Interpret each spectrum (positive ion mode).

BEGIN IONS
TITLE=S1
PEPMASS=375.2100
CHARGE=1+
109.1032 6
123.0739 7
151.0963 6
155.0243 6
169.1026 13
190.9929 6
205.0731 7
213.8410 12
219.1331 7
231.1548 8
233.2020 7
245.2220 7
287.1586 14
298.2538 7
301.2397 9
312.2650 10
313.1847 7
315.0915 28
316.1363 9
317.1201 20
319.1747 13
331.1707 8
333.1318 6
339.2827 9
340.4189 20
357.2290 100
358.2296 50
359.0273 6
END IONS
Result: Fragments with one fitting formula: 151.0963 C6H15O4+. It comes off at 2.0 min.

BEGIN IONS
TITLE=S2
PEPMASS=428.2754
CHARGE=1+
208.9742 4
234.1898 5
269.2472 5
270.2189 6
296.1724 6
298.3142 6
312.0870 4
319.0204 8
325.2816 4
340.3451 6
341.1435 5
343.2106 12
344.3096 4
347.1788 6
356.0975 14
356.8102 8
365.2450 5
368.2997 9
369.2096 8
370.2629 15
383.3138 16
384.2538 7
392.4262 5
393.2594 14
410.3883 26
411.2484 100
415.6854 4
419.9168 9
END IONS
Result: Tentative formulas, best first: C19H43NO7P+, score 0.14. It comes off at 3.1 min.

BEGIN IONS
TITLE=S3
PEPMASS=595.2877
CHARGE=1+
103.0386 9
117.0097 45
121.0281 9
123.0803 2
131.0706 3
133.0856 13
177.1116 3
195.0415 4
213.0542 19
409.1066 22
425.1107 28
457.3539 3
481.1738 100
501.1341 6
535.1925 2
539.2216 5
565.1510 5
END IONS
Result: Fragments with one fitting formula: 133.0856 C6H13O3+, 103.0386 C4H7O3+. It comes off at 5.2 min.

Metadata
Organism: Homo sapiens
Acquired on: LTQ Velos ETD
Preparation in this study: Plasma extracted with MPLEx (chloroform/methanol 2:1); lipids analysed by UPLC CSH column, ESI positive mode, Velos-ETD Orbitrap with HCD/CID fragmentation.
Method: LC-MS/MS lipidomics, positive mode
Material: blood plasma
Clinical group: undiagnosed disease network participant (proband or relative)
Study: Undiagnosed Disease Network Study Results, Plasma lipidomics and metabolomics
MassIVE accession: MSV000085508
